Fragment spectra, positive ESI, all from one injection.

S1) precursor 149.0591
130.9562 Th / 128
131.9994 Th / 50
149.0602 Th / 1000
Ion formula probably C9H9O2+. This scan alone may not settle the call. RT = 1.5 min

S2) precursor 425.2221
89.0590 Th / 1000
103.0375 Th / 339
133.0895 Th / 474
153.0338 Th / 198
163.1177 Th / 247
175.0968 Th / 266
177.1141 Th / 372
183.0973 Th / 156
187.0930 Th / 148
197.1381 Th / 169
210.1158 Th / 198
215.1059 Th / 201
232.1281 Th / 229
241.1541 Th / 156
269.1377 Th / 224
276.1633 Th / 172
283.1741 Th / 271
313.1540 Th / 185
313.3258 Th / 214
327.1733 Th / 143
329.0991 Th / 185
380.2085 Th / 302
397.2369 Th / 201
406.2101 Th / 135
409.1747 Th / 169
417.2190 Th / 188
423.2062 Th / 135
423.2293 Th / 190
Low-mass fragments fit 103.0375 C4H7O3+, 89.0590 C4H9O2+. Often a marker: 89.0590 (polyethylene glycol unit); isomers are possible. RT = 3.3 min

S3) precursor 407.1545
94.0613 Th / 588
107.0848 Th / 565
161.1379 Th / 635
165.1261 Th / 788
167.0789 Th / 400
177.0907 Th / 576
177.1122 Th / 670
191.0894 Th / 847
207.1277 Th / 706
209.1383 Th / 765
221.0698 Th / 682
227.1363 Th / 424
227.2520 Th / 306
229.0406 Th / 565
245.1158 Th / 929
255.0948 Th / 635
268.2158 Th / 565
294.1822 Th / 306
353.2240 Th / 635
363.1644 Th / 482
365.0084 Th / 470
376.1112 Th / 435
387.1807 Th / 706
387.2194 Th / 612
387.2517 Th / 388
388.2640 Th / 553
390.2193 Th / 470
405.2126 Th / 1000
Losses from the precursor: CH5N to 376.1112, CO2 to 363.1644. RT = 4.5 min

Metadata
Organism: Homo sapiens
Instrument: maXis
Preparation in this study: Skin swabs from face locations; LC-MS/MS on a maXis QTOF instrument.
Sample metadata: time: day 1, 0 hours after first use; material: facial skin swab; treatment: Colgate facial cleanser
Project: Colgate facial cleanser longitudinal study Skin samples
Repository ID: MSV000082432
